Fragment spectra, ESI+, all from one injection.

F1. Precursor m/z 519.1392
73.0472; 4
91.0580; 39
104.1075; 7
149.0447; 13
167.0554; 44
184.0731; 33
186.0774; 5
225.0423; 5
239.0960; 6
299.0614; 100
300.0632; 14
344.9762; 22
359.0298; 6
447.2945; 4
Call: Reads as siloxane background ion. Confidence 0.95. RT 913 s.

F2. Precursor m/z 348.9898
57.0706; 11 = C4H9+
59.0499; 5 = C3H7O+
69.0705; 4 = C5H9+
71.0861; 10 = C5H11+
85.1018; 5 = C6H13+
97.0288; 4
136.0617; 13
139.0153; 44
196.9742; 16
215.0240; 12
272.8738; 45
272.9820; 100 = C6H13Cl2NaO4P+
290.2123; 4
348.9902; 87 = C9H18Cl3NaO4P+ precursor
Call: [M+Na]+ of C9H18Cl3O4P; probably Tris(1-chloro-2-propyl)phosphate, CC(CCl)OP(=O)(OC(C)CCl)OC(C)CCl or a near isomer. Likely class: Organic phosphoric acids and derivatives. Confidence 0.81. RT 919 s.
Candidates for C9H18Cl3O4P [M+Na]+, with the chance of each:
- Tris(1-chloro-2-propyl)phosphate, CC(CCl)OP(=O)(OC(C)CCl)OC(C)CCl (48%)
- Tris(3-chloropropyl) phosphate, O=P(OCCCCl)(OCCCCl)OCCCCl (9%)
- Tris(2-chloropropyl) phosphate, CC(Cl)COP(=O)(OCC(C)Cl)OCC(C)Cl (6%)
- bis(1-chloropropan-2-yl) 2-chloropropyl phosphate, CC(Cl)COP(=O)(OC(C)CCl)OC(C)CCl (5%)
- none of these (32%)

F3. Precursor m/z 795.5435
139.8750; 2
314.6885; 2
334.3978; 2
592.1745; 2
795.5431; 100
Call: Tentative composition C39H80NaO14+. Another ion of the same compound would help confirm this. RT 922 s.

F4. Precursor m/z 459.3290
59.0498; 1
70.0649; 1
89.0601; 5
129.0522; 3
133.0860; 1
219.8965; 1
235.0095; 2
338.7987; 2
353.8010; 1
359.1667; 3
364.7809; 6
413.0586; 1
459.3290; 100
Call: Low-mass fragments fit 133.0860 C6H13O3+, 89.0601 C4H9O2+, 70.0649 C4H8N+, 59.0498 C3H7O+. Often a marker: 133.0860 (polyethylene glycol unit), 89.0601 (polyethylene glycol unit), 70.0649 (proline immonium); isomers are possible. No confident formula. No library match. RT 920 s.

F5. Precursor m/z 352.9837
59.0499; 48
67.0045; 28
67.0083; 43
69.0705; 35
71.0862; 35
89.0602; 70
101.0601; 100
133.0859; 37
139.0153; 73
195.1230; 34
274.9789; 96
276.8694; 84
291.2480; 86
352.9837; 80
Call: Low-mass fragments fit 133.0859 C6H13O3+, 101.0601 C5H9O2+, 89.0602 C4H9O2+, 71.0862 C5H11+, 69.0705 C5H9+, 59.0499 C3H7O+. Often a marker: 133.0859 (polyethylene glycol unit), 89.0602 (polyethylene glycol unit); isomers are possible. No confident formula. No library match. RT 916 s.

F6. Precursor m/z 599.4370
57.0342; 9 = C3H5O+
59.0500; 100 = C3H7O+
67.0790; 16
71.0863; 3
89.0601; 10 = C4H9O2+
101.0602; 16 = C5H9O2+
117.0912; 17 = C6H13O2+
133.0861; 3
175.1359; 2
403.1563; 2
574.7066; 2
Call: [M+H]+ of C30H62O11; a weak lead is CC(O)COC(C)COC(C)COC(C)COC(C)COCC(C)OCC(C)OCC(C)OCC(C)OCC(C)O or something close to it. Likely class: Organooxygen compounds. Confidence 0.52. RT 917 s.
Candidates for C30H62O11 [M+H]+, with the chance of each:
- PPG (10), CC(O)COC(C)COC(C)COC(C)COC(C)COC(C)COC(C)COC(C)COC(C)COC(C)CO (30%)
- CC(O)COC(C)COC(C)COC(C)COC(C)COCC(C)OCC(C)OCC(C)OCC(C)OCC(C)O (13%)
- none of these (57%)

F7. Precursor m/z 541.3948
57.0342; 8 = C3H5O+
59.0499; 100 = C3H7O+
89.0599; 3
101.0601; 18 = C5H9O2+
115.0757; 3
117.0914; 21 = C6H13O2+
288.0784; 2
Call: Likely PPG (9), CC(O)COC(C)COC(C)COC(C)COC(C)COC(C)COC(C)COC(C)COC(C)CO (C27H56O10, [M+H]+). Confidence 0.71. RT 917 s.
Candidates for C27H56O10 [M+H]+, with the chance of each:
- PPG (9), CC(O)COC(C)COC(C)COC(C)COC(C)COC(C)COC(C)COC(C)COC(C)CO (71%)
- none of these (29%)

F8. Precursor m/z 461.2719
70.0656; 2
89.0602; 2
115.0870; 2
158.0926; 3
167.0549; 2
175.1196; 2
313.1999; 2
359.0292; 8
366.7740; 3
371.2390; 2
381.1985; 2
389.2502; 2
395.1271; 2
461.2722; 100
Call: Reads as siloxane background ion. A better scan would help confirm this. Confidence 0.93. RT 925 s.

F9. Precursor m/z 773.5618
57.0342; 6 = C3H5O+
59.0499; 100 = C3H7O+
70.0876; 3
101.0596; 3
117.0912; 25 = C6H13O2+
119.8715; 4
188.0924; 3
333.0284; 4
492.6589; 4
Call: Likely CC(O)COC(C)COC(C)COC(C)COC(C)COC(C)COC(C)COC(C)COC(C)COC(C)COC(C)COC(C)COC(C)CO (C39H80O14, [M+H]+). Likely class: Organooxygen compounds. Confidence 0.77. RT 917 s.
Candidates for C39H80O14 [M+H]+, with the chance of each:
- CC(O)COC(C)COC(C)COC(C)COC(C)COC(C)COC(C)COC(C)COC(C)COC(C)COC(C)COC(C)COC(C)CO (77%)
- none of these (23%)

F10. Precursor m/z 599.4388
57.0344; 12 = C3H5O+
59.0499; 100 = C3H7O+
71.9874; 2
89.0604; 12 = C4H9O2+
101.0602; 19 = C5H9O2+
115.0759; 5 = C6H11O2+
116.0731; 2
117.0914; 23 = C6H13O2+
119.8473; 3
133.0860; 3
202.0152; 2
338.7300; 3
Call: [M+H]+ of C30H62O11; a weak lead is CC(O)COC(C)COC(C)COC(C)COC(C)COCC(C)OCC(C)OCC(C)OCC(C)OCC(C)O or something close to it. Confidence 0.52. RT 929 s.
Candidates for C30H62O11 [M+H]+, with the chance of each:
- PPG (10), CC(O)COC(C)COC(C)COC(C)COC(C)COC(C)COC(C)COC(C)COC(C)COC(C)CO (30%)
- CC(O)COC(C)COC(C)COC(C)COC(C)COCC(C)OCC(C)OCC(C)OCC(C)OCC(C)O (13%)
- none of these (57%)

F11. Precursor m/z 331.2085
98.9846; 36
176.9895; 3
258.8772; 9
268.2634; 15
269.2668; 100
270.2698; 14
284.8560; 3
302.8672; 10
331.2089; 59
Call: Composition C15H32NaO6+; not identified further. Another ion of the same compound would help confirm this. Much of the strong signal is not assigned to this ion. RT 913 s.

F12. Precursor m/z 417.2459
59.0498; 5 = C3H7O+
69.0705; 2 = C5H9+
101.0595; 1 = C5H9O2+
111.1167; 1 = C8H15+
149.0241; 1 = C8H5O3+
191.0203; 1
261.8552; 1
355.1792; 1
371.2396; 6
417.2463; 100 = C19H38NaO8+ precursor
Call: Tentative composition C19H38NaO8+. A better scan would help confirm this. Confidence 0.69. RT 923 s.

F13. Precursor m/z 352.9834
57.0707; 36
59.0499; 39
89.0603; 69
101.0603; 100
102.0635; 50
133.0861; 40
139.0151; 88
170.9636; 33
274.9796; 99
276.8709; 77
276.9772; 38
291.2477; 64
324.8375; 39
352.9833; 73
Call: Low-mass fragments fit 133.0861 C6H13O3+, 101.0603 C5H9O2+, 89.0603 C4H9O2+. Often a marker: 133.0861 (polyethylene glycol unit), 89.0603 (polyethylene glycol unit); isomers are possible. No confident formula. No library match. RT 928 s.

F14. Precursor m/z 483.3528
57.0343; 9 = C3H5O+
59.0499; 100 = C3H7O+
89.0601; 8 = C4H9O2+
101.0601; 18 = C5H9O2+
115.0755; 3
117.0914; 21 = C6H13O2+
133.0860; 6 = C6H13O3+
175.1337; 2
311.2594; 2
Call: Tentatively PPG (8), CC(O)COC(C)COC(C)COC(C)COC(C)COC(C)COC(C)COC(C)CO (C24H50O9, [M+H]+). Confidence 0.58. RT 928 s.
Candidates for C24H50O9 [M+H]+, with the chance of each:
- PPG (8), CC(O)COC(C)COC(C)COC(C)COC(C)COC(C)COC(C)COC(C)CO (58%)
- none of these (42%)

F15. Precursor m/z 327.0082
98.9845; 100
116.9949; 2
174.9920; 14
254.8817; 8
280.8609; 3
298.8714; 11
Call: Tentative composition C9H19Cl3O4P+. Likely class: Organic phosphoric acids and derivatives. Confidence 0.66. RT 926 s.
Candidates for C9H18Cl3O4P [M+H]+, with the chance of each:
- Tris(1-chloro-2-propyl)phosphate, CC(CCl)OP(=O)(OC(C)CCl)OC(C)CCl (22%)
- none of these (78%)

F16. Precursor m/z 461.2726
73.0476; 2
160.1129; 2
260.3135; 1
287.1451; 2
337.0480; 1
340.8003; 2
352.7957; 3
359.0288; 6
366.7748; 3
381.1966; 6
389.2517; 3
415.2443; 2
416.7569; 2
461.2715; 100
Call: Reads as siloxane background ion. A better scan would help confirm this. Confidence 0.93. RT 918 s.

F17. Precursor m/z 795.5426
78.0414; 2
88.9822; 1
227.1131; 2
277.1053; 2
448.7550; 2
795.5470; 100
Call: Tentative composition C39H80NaO14+. Another ion of the same compound would help confirm this. RT 928 s.

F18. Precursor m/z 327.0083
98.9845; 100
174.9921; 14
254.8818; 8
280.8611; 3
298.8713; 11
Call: Tentative composition C9H19Cl3O4P+. Likely class: Organic phosphoric acids and derivatives. Confidence 0.66. RT 915 s.
Candidates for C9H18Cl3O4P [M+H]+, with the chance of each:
- Tris(1-chloro-2-propyl)phosphate, CC(CCl)OP(=O)(OC(C)CCl)OC(C)CCl (22%)
- none of these (78%)

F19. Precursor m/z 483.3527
57.0342; 8 = C3H5O+
59.0499; 100 = C3H7O+
89.0601; 9 = C4H9O2+
101.0601; 19 = C5H9O2+
115.0757; 4
117.0912; 24 = C6H13O2+
133.0862; 5 = C6H13O3+
311.2575; 4
Call: Tentatively PPG (8), CC(O)COC(C)COC(C)COC(C)COC(C)COC(C)COC(C)COC(C)CO (C24H50O9, [M+H]+). Likely class: Organooxygen compounds. Confidence 0.58. RT 922 s.
Candidates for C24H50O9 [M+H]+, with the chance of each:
- PPG (8), CC(O)COC(C)COC(C)COC(C)COC(C)COC(C)COC(C)COC(C)CO (58%)
- none of these (42%)

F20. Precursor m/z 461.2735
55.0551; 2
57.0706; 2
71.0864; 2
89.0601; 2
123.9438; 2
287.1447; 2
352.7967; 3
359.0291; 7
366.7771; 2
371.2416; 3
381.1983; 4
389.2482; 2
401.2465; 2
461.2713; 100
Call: Reads as siloxane background ion. A better scan would help confirm this. Confidence 0.93. RT 912 s.

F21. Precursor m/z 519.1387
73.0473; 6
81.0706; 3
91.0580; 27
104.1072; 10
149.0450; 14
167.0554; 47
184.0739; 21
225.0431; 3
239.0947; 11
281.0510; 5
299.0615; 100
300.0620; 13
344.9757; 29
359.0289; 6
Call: Reads as siloxane background ion. Confidence 0.95. RT 924 s.

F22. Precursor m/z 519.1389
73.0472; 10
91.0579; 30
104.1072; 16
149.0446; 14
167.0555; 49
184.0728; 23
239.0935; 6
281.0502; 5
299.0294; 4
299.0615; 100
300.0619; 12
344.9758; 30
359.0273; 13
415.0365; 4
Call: Reads as siloxane background ion. Confidence 0.95. RT 919 s.

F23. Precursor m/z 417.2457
57.0705; 1 = C4H9+
59.0498; 3 = C3H7O+
82.0014; 1
89.0600; 2 = C4H9O2+
95.0858; 2 = C7H11+
102.9730; 1
149.0241; 1 = C8H5O3+
337.1691; 2
344.8018; 2
355.1818; 2
371.2408; 7 = C18H36NaO6+
375.1435; 1
417.2471; 100 = C19H38NaO8+ precursor
Call: Tentative composition C19H38NaO8+. Confidence 0.56. RT 931 s.
Candidates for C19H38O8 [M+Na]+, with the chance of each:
- CCCCCCCCCC(=O)OCC(O)COCC(O)COCC(O)CO (8%)
- CCCCC(CC)COCC(O)COCC(COCC(O)CO)OC(C)=O (in silico) (4%)
- none of these (88%)

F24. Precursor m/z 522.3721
81.0703; 39 = C6H9+
84.0813; 100 = C5H10N+
95.0857; 8 = C7H11+
101.1075; 8 = C5H13N2+
121.1018; 8 = C9H13+
123.1168; 10 = C9H15+
129.1024; 58 = C6H13N2O+
137.1320; 6 = C10H17+
147.1127; 8 = C6H15N2O2+
184.0728; 7 = C7H10N3O3+
233.0957; 31 = C9H17N2O3S+
250.1220; 50 = C9H20N3O3S+
335.8412; 6
364.7809; 6
Call: Likely formula C29H51N3O3S ([M+H]+, ion C29H52N3O3S+). Confidence 0.89. RT 927 s.
Candidates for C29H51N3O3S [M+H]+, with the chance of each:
- CC(C)=CCCC(C)=CCCC(C)=CCCC(C)=CCSCC(NC(=O)C(N)CCCCN)C(=O)O (in silico) (22%)
- none of these (78%)

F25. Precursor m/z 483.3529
57.0342; 7 = C3H5O+
59.0499; 100 = C3H7O+
89.0602; 10 = C4H9O2+
99.0810; 4
101.0600; 14 = C5H9O2+
115.0755; 2
117.0912; 20 = C6H13O2+
133.0862; 6 = C6H13O3+
311.2589; 3
374.7627; 3
Call: Tentatively PPG (8), CC(O)COC(C)COC(C)COC(C)COC(C)COC(C)COC(C)COC(C)CO (C24H50O9, [M+H]+). Likely class: Organooxygen compounds. Confidence 0.57. RT 917 s.
Candidates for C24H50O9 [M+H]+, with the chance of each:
- PPG (8), CC(O)COC(C)COC(C)COC(C)COC(C)COC(C)COC(C)COC(C)CO (57%)
- none of these (43%)

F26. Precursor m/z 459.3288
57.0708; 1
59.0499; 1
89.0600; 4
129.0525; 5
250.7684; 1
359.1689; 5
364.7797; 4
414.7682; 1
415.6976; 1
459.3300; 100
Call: Tentative composition C23H48NaO7+. RT 927 s.

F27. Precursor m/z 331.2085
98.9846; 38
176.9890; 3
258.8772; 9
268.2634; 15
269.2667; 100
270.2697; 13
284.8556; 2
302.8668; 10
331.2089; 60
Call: Tentative composition C15H32NaO6+. Another ion of the same compound would help confirm this. Much of the strong signal is not assigned to this ion. RT 920 s.

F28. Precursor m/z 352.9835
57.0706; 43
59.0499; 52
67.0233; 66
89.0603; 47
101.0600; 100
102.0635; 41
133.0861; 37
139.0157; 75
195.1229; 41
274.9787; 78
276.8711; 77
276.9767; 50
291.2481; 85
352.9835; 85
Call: Low-mass fragments fit 133.0861 C6H13O3+, 101.0600 C5H9O2+, 89.0603 C4H9O2+, 57.0706 C4H9+. Often a marker: 133.0861 (polyethylene glycol unit), 89.0603 (polyethylene glycol unit); isomers are possible. No confident formula. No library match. RT 921 s.

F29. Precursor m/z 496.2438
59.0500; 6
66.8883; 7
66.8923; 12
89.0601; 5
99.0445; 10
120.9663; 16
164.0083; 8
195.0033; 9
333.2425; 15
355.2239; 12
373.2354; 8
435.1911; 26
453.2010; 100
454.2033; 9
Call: Composition C23H40NNaO7P+; not identified further. RT 920 s.

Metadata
Species: Vulcanidas insolatus
Instrument: Q Exactive
Preparation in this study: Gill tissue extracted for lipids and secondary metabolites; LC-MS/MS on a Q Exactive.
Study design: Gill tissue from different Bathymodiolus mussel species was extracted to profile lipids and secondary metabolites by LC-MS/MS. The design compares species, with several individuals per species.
Run details: material: gill tissue
Study: Bathymodiolus comp
